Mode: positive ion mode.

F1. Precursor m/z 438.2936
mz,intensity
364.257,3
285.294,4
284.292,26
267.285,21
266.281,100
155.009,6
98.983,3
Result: A weak lead: LPE O-16:1, C21H44NO6P, [M+H]+. A better scan would help confirm this. Elutes at 406 s.
Assigned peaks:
  155.009 C3H8O5P+
  266.281 C18H36N+ loss of C3H9O6P
  284.292 C18H38NO+ loss of C3H7O5P

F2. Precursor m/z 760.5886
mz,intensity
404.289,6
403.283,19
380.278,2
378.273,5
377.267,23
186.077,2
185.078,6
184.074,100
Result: C42H83NO8P+; most likely C42H82NO8P as [M+H]+. No structure assigned. Likely class: Glycerophospholipids. Elutes at 477 s.
Assigned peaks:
  377.267 C23H37O4+
  378.273 C19H41NO4P+
  403.283 C25H39O4+

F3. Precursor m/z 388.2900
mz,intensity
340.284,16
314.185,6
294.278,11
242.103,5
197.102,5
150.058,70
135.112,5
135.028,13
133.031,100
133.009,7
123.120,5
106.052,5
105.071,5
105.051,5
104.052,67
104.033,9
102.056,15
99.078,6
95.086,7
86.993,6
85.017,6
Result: Likely Met-C16:0, CCCCCCCCCCCCCCCC(=O)NC(CCSC)C(=O)O or a close isomer (C21H41NO3S, [M+H]+). Elutes at 498 s.
Candidates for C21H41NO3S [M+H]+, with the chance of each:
  Met-C16:0, CCCCCCCCCCCCCCCC(=O)NC(CCSC)C(=O)O (81%)
  something else (19%)
Assigned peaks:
  95.086 C7H11+
  102.056 C4H8NO2+
  104.033 C3H6NO3+
  104.052 C4H10NS+
  105.071 C8H9+
  133.009 C8H5S+
  133.031 C5H9O2S+
  150.058 C5H12NO2S+
  294.278 C19H36NO+ loss of C2H6O2S
  340.284 C20H38NO3+ loss of CH4S

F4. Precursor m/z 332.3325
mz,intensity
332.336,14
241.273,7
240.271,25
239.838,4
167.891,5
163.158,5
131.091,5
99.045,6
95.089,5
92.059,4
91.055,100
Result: Likely Benzyl-dimethyl-tetradecylammonium, CCCCCCCCCCCCCC[N+](C)(C)Cc1ccccc1 or a close isomer (C23H42N, [M]+). Likely class: Benzene and substituted derivatives. A better scan would help confirm this. Elutes at 514 s.
Candidates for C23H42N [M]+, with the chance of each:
  Benzyl-dimethyl-tetradecylammonium, CCCCCCCCCCCCCC[N+](C)(C)Cc1ccccc1 (81%)
  something else (19%)
Assigned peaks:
  91.055 C7H7+
  240.271 C16H34N+ loss of C7H8

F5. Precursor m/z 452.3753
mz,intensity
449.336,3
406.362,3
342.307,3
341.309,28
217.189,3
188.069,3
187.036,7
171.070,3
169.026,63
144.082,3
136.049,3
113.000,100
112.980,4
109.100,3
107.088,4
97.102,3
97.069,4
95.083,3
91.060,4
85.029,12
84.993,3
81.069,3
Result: Ion formula C27H50NO4+; adduct and structure open. A better scan would help confirm this. Some main peaks are unassigned, so the spectrum may be mixed. Elutes at 521 s.

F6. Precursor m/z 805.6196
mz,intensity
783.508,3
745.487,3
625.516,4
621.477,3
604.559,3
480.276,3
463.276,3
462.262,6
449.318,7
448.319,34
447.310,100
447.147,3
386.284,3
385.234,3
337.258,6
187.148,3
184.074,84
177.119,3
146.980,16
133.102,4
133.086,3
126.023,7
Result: Ion formula probably C47H86N2O6P+. Elutes at 538 s.
Assigned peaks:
  133.102 C10H13+
  448.319 C23H47NO5P+

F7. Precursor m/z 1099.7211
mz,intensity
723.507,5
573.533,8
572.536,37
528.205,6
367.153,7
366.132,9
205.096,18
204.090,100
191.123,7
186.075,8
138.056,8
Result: Ion formula probably C54H103N2O20+. Elutes at 546 s.
Assigned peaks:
  138.056 C7H8NO2+
  186.075 C8H12NO4+
  366.132 C21H20NO5+
  723.507 C36H71N2O12+

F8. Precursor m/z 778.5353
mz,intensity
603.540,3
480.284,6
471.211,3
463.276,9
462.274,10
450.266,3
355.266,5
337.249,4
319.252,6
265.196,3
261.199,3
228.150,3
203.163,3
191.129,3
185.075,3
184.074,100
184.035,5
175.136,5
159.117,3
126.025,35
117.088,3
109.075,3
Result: C44H77NO8P+; most likely C44H76NO8P as [M+H]+. No structure assigned. Elutes at 572 s.
Assigned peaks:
  184.035 C4H11NO5P+
  355.266 C24H35O2+
  462.274 C26H41NO4P+
  480.284 C26H43NO5P+

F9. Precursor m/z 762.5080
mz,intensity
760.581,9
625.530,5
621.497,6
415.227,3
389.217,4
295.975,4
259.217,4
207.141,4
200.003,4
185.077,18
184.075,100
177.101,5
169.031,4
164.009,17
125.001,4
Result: Ion formula probably C43H73NO8P+. A better scan would help confirm this. Elutes at 580 s.
Assigned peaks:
  164.009 C4H7NO4P+
  621.497 C38H70O4P+ loss of C5H3NO4

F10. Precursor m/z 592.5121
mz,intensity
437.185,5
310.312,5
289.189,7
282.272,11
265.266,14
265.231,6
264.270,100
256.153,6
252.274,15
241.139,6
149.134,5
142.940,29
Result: A weak lead: Cer 40:7;O2, C40H67NO3, [M+H-H2O]+. Another ion of the same compound would help confirm this. Elutes at 636 s.
Assigned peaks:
  149.134 C11H17+
  264.270 C18H34N+
  310.312 C20H40NO+

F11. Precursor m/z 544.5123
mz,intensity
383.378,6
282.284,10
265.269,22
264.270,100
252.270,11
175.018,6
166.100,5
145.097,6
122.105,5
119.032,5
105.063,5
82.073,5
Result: A weak lead: Cer 36:3;O2, C36H67NO3, [M+H-H2O]+. Elutes at 665 s.
Assigned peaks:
  252.270 C17H34N+
  264.270 C18H34N+

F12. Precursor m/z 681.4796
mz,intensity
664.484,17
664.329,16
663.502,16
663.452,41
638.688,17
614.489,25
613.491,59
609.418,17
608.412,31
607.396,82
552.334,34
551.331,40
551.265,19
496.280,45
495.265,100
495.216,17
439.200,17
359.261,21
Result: Ion formula probably C42H67NO4P+. The selected precursor is its M+1 isotope peak. Elutes at 704 s.

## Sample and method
Source: Mus musculus
Mass spectrometer: maXis
Sample: method: C18 reverse phase, ESI positive, maXis Impact HD; health: healthy; background: antibiotic treated (ampicillin, vancomycin, neomycin, metronidazole); extract: methanol-water (7:3); material: jejunum; treatment: gavage of phenylalanocholic, leucocholic and tyrosocholic acid mix
Project: Antibiotic Mice All Tissue
